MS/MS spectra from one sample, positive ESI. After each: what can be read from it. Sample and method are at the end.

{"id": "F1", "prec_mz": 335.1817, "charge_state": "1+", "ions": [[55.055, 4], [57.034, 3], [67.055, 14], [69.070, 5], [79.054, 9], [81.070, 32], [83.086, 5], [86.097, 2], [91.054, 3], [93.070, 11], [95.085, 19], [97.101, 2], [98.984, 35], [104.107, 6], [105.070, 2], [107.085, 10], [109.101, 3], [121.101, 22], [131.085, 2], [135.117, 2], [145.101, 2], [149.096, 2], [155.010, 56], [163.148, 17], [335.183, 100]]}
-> Ion C17H28NaO5+, likely [M+Na]+ of C17H28O5; structure open. This scan alone may not settle the call. (p = 0.76). It comes off at 3.5 min.
Assigned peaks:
- 335.183 = C17H28NaO5+ precursor
- 163.148 = C12H19+
- 145.101 = C11H13+
- 135.117 = C10H15+
- 121.101 = C9H13+
- 109.101 = C8H13+
- 107.085 = C8H11+
- 97.101 = C7H13+
- 95.085 = C7H11+
- 93.070 = C7H9+
- 91.054 = C7H7+
- 83.086 = C6H11+
- 81.070 = C6H9+
- 79.054 = C6H7+
- 69.070 = C5H9+
- 67.055 = C5H7+
- 57.034 = C3H5O+
- 55.055 = C4H7+

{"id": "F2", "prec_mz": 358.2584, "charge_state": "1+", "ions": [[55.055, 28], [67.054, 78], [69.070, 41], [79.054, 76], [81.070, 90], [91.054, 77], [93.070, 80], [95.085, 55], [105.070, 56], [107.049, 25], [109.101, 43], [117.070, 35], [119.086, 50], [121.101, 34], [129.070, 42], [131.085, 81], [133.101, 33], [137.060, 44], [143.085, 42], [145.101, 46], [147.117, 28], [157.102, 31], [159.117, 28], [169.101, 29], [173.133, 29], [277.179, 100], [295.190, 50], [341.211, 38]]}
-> Ion C19H36NO5+, likely [M+NH4]+ of C19H32O5; structure open. (p = 0.85). It comes off at 3.5 min.
Assigned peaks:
- 295.190 = C17H27O4+ loss of C2H9NO
- 277.179 = C17H25O3+ loss of C2H11NO2
- 173.133 = C13H17+
- 169.101 = C13H13+
- 159.117 = C12H15+
- 157.102 = C12H13+
- 147.117 = C11H15+
- 145.101 = C11H13+
- 143.085 = C11H11+
- 137.060 = C8H9O2+
- 133.101 = C10H13+
- 131.085 = C10H11+
- 129.070 = C10H9+
- 121.101 = C9H13+
- 119.086 = C9H11+
- 117.070 = C9H9+
- 109.101 = C8H13+
- 107.049 = C7H7O+
- 105.070 = C8H9+
- 95.085 = C7H11+
- 93.070 = C7H9+
- 91.054 = C7H7+
- 81.070 = C6H9+
- 79.054 = C6H7+
- 69.070 = C5H9+
- 67.054 = C5H7+
- 55.055 = C4H7+

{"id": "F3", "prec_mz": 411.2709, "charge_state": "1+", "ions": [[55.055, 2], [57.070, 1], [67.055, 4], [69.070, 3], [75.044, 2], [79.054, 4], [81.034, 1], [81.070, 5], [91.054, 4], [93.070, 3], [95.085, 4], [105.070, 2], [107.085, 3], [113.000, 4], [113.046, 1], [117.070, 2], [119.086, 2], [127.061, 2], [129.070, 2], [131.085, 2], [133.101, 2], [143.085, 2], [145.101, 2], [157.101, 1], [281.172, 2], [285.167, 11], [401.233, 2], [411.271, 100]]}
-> Tentative composition C21H40NaO6+. This ion alone may not settle the call. (p = 0.84). It comes off at 3.5 min.
Assigned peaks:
- 411.271 = C21H40NaO6+ precursor
- 285.167 = C13H26NaO5+
- 281.172 = C14H26NaO4+
- 157.101 = C12H13+
- 145.101 = C11H13+
- 143.085 = C11H11+
- 133.101 = C10H13+
- 131.085 = C10H11+
- 129.070 = C10H9+
- 119.086 = C9H11+
- 117.070 = C9H9+
- 107.085 = C8H11+
- 105.070 = C8H9+
- 95.085 = C7H11+
- 93.070 = C7H9+
- 91.054 = C7H7+
- 81.070 = C6H9+
- 81.034 = C5H5O+
- 79.054 = C6H7+
- 75.044 = C3H7O2+
- 69.070 = C5H9+
- 67.055 = C5H7+
- 57.070 = C4H9+
- 55.055 = C4H7+

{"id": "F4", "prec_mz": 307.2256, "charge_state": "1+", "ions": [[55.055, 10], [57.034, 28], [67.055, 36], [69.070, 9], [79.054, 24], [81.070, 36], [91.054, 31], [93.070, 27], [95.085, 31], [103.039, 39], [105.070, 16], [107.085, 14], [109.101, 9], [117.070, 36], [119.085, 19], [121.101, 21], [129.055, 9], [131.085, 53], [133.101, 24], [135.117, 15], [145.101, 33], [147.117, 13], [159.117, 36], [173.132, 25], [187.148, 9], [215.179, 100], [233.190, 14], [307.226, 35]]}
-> A weak lead: MG 16:3, C19H32O4, [M+H-H2O]+. (p = 0.55). It comes off at 3.5 min.
Assigned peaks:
- 307.226 = C19H31O3+ precursor
- 233.190 = C16H25O+ loss of C3H6O2
- 215.179 = C16H23+ loss of C3H8O3
- 187.148 = C14H19+
- 173.132 = C13H17+
- 159.117 = C12H15+
- 147.117 = C11H15+
- 145.101 = C11H13+
- 135.117 = C10H15+
- 133.101 = C10H13+
- 131.085 = C10H11+
- 129.055 = C6H9O3+
- 121.101 = C9H13+
- 119.085 = C9H11+
- 117.070 = C9H9+
- 109.101 = C8H13+
- 107.085 = C8H11+
- 105.070 = C8H9+
- 103.039 = C4H7O3+
- 95.085 = C7H11+
- 93.070 = C7H9+
- 91.054 = C7H7+
- 81.070 = C6H9+
- 79.054 = C6H7+
- 69.070 = C5H9+
- 67.055 = C5H7+
- 57.034 = C3H5O+
- 55.055 = C4H7+

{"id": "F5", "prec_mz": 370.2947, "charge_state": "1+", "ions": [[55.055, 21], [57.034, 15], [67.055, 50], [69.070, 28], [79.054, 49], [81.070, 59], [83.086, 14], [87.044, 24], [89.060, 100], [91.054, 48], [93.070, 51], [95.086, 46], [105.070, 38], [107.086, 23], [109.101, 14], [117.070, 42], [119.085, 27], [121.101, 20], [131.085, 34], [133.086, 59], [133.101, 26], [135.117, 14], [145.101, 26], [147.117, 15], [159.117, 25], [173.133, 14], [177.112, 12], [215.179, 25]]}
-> Ion C21H40NO4+, likely [M+NH4]+ of C21H36O4; structure open. (p = 0.89). It comes off at 3.5 min.
Assigned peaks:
- 173.133 = C13H17+
- 159.117 = C12H15+
- 147.117 = C11H15+
- 145.101 = C11H13+
- 135.117 = C10H15+
- 133.101 = C10H13+
- 131.085 = C10H11+
- 121.101 = C9H13+
- 119.085 = C9H11+
- 117.070 = C9H9+
- 109.101 = C8H13+
- 107.086 = C8H11+
- 105.070 = C8H9+
- 95.086 = C7H11+
- 93.070 = C7H9+
- 91.054 = C7H7+
- 87.044 = C4H7O2+
- 83.086 = C6H11+
- 81.070 = C6H9+
- 79.054 = C6H7+
- 69.070 = C5H9+
- 67.055 = C5H7+
- 57.034 = C3H5O+
- 55.055 = C4H7+

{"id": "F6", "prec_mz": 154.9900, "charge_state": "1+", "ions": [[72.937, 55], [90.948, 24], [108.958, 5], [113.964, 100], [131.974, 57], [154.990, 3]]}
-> Likely inorganic or metal-containing ion. (p = 0.80). It comes off at 3.6 min.

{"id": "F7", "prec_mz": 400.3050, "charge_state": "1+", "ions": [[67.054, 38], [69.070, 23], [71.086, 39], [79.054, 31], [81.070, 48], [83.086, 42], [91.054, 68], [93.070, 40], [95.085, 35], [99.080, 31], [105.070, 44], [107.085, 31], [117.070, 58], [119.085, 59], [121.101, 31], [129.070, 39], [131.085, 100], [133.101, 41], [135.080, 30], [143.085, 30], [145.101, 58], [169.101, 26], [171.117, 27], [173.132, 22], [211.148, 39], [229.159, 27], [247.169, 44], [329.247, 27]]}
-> Ion C22H42NO5+, likely [M+NH4]+ of C22H38O5; structure open. (p = 0.81). It comes off at 3.6 min.
Assigned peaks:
- 329.247 = C22H33O2+ loss of H9NO3
- 211.148 = C16H19+
- 173.132 = C13H17+
- 171.117 = C13H15+
- 169.101 = C13H13+
- 145.101 = C11H13+
- 143.085 = C11H11+
- 135.080 = C9H11O+
- 133.101 = C10H13+
- 131.085 = C10H11+
- 129.070 = C10H9+
- 121.101 = C9H13+
- 119.085 = C9H11+
- 117.070 = C9H9+
- 107.085 = C8H11+
- 105.070 = C8H9+
- 99.080 = C6H11O+
- 95.085 = C7H11+
- 93.070 = C7H9+
- 91.054 = C7H7+
- 83.086 = C6H11+
- 81.070 = C6H9+
- 79.054 = C6H7+
- 71.086 = C5H11+
- 69.070 = C5H9+
- 67.054 = C5H7+

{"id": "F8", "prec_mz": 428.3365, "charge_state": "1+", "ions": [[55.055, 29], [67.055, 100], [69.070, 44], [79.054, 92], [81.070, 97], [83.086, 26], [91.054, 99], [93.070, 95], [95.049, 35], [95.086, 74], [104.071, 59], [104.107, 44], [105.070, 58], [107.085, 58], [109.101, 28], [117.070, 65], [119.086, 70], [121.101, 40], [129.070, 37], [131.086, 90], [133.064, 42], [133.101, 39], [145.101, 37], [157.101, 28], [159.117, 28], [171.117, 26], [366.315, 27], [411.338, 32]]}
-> Ion formula C24H46NO5+; adduct and structure open. This scan alone may not settle the call. (p = 0.92). It comes off at 3.6 min.
Assigned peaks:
- 171.117 = C13H15+
- 159.117 = C12H15+
- 157.101 = C12H13+
- 145.101 = C11H13+
- 133.101 = C10H13+
- 133.064 = C9H9O+
- 131.086 = C10H11+
- 129.070 = C10H9+
- 121.101 = C9H13+
- 119.086 = C9H11+
- 117.070 = C9H9+
- 109.101 = C8H13+
- 107.085 = C8H11+
- 105.070 = C8H9+
- 95.086 = C7H11+
- 95.049 = C6H7O+
- 93.070 = C7H9+
- 91.054 = C7H7+
- 83.086 = C6H11+
- 81.070 = C6H9+
- 79.054 = C6H7+
- 69.070 = C5H9+
- 67.055 = C5H7+
- 55.055 = C4H7+

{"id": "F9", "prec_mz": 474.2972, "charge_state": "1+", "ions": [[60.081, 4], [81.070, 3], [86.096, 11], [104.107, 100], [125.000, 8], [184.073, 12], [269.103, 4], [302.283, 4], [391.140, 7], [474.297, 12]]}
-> Tentative composition C24H45NO6P+. (p = 0.74). It comes off at 3.6 min.
Assigned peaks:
- 474.297 = C24H45NO6P+ precursor
- 184.073 = C5H15NO4P+
- 125.000 = C2H6O4P+
- 104.107 = C5H14NO+
- 86.096 = C5H12N+

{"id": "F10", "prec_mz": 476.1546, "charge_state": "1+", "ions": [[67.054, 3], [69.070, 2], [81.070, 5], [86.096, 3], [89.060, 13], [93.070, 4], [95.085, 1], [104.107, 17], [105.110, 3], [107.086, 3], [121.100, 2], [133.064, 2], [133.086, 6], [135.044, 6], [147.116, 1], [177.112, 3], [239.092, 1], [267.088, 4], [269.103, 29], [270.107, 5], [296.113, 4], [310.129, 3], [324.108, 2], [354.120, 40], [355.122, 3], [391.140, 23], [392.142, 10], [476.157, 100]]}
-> [M+H]+ of C24H21N5O6; a weak lead is clathridine B, CN1C(=O)NC(=Nc2nc(Cc3ccc4c(c3)OCO4)c(Cc3ccc4c(c3)OCO4)n2C)C1=O or something close to it. (p = 0.50). It comes off at 3.6 min.
Possible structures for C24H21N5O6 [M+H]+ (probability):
- clathridine B, CN1C(=O)NC(=Nc2nc(Cc3ccc4c(c3)OCO4)c(Cc3ccc4c(c3)OCO4)n2C)C1=O 50%
- CN1C(=O)C(=Nc2nc(Cc3ccc4c(c3)OCO4)c(-c3ccc4c(c3)OCO4)n2C)N(C)C1=O (in silico) 3%
- not listed 47%
Assigned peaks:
- 476.157 = C24H22N5O6+ precursor
- 391.140 = C21H19N4O4+ loss of C3H3NO2
- 354.120 = C17H16N5O4+
- 324.108 = C16H14N5O3+
- 267.088 = C14H11N4O2+
- 135.044 = C8H7O2+
- 121.100 = C9H13+
- 107.086 = C8H11+
- 93.070 = C7H9+
- 86.096 = C5H12N+
- 81.070 = C6H9+
- 69.070 = C5H9+
- 67.054 = C5H7+

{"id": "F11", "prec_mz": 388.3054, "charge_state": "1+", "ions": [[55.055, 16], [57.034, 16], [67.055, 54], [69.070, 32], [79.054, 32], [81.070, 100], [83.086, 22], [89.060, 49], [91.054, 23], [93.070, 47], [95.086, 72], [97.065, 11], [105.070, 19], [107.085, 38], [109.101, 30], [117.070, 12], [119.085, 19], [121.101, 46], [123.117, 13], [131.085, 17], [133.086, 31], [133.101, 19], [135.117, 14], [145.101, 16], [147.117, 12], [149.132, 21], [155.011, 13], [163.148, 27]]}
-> Ion C21H42NO5+, likely [M+NH4]+ of C21H38O5; structure open. (p = 0.93). It comes off at 3.6 min.
Assigned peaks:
- 163.148 = C12H19+
- 149.132 = C11H17+
- 147.117 = C11H15+
- 145.101 = C11H13+
- 135.117 = C10H15+
- 133.101 = C10H13+
- 131.085 = C10H11+
- 123.117 = C9H15+
- 121.101 = C9H13+
- 119.085 = C9H11+
- 117.070 = C9H9+
- 109.101 = C8H13+
- 107.085 = C8H11+
- 105.070 = C8H9+
- 97.065 = C6H9O+
- 95.086 = C7H11+
- 93.070 = C7H9+
- 91.054 = C7H7+
- 83.086 = C6H11+
- 81.070 = C6H9+
- 79.054 = C6H7+
- 69.070 = C5H9+
- 67.055 = C5H7+
- 57.034 = C3H5O+
- 55.055 = C4H7+

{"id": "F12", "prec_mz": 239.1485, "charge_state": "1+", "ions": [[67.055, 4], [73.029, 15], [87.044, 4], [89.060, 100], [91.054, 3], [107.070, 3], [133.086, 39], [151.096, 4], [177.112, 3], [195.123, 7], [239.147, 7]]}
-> Likely pentaethylene glycol, OCCOCCOCCOCCOCCO (C10H22O6, [M+H]+). Likely class: Organooxygen compounds. (p = 0.86). It comes off at 3.7 min.
Possible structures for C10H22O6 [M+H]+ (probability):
- pentaethylene glycol, OCCOCCOCCOCCOCCO 86%
- not listed 14%
Assigned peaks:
- 239.147 = C10H23O6+ precursor
- 195.123 = C8H19O5+ loss of C2H4O
- 133.086 = C6H13O3+ (piece *CCOCCOCCO)
- 89.060 = C4H9O2+ (piece *CCOCCO)
- 87.044 = C4H7O2+
- 73.029 = C3H5O2+
- 67.055 = C5H7+

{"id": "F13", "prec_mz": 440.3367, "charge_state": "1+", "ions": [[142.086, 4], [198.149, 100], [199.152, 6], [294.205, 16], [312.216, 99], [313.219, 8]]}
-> Ion formula C25H46NO5+; adduct and structure open. This scan alone may not settle the call. (p = 0.91). It comes off at 3.7 min.
Assigned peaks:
- 312.216 = C17H30NO4+
- 294.205 = C17H28NO3+
- 198.149 = C11H20NO2+

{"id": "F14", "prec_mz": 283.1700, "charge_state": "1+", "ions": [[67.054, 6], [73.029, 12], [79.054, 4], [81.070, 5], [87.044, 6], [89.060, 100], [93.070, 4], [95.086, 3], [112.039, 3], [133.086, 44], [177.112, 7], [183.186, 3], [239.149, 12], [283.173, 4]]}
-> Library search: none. No confident formula. By mass alone: 133.086 C6H13O3+, 89.060 C4H9O2+, 87.044 C4H7O2+, 73.029 C3H5O2+, 67.054 C5H7+. It comes off at 3.7 min.

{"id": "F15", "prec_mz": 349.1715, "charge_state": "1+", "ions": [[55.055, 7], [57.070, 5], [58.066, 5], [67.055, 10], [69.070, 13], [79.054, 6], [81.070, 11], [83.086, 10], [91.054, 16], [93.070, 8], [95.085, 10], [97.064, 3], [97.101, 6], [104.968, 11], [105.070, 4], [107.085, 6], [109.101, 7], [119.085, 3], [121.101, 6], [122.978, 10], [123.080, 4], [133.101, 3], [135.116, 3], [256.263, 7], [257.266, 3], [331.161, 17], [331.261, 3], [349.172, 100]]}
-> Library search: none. Formula candidates: C22H22FN2O+ (score 0.69, explains 84%); C13H25N4O7+ (score 0.26, explains 84%). The first would be C22H21FN2O as [M+H]+. Under C22H22FN2O+: assigned ions: 331.161 C22H20FN2+, 135.116 C10H15+, 133.101 C10H13+, 123.080 C8H11O+, 121.101 C9H13+, 119.085 C9H11+, 109.101 C8H13+, 107.085 C8H11+, 105.070 C8H9+, 97.101 C7H13+, 97.064 C6H9O+, 95.085 C7H11+, 93.070 C7H9+, 91.054 C7H7+, 83.086 C6H11+, 81.070 C6H9+, 69.070 C5H9+, 67.055 C5H7+, 58.066 C3H8N+, 57.070 C4H9+, 55.055 C4H7+. Losses from the precursor: H2O to 331.161. It comes off at 3.7 min.

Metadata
Source given for the study: environmental samples
Instrument: Q Exactive
Preparation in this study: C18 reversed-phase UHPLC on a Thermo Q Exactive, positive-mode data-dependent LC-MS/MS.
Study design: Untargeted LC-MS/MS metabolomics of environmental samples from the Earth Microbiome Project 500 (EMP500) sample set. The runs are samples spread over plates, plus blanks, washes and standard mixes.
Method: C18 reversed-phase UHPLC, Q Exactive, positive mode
Project: EMP 500 Metabolomics
Keywords: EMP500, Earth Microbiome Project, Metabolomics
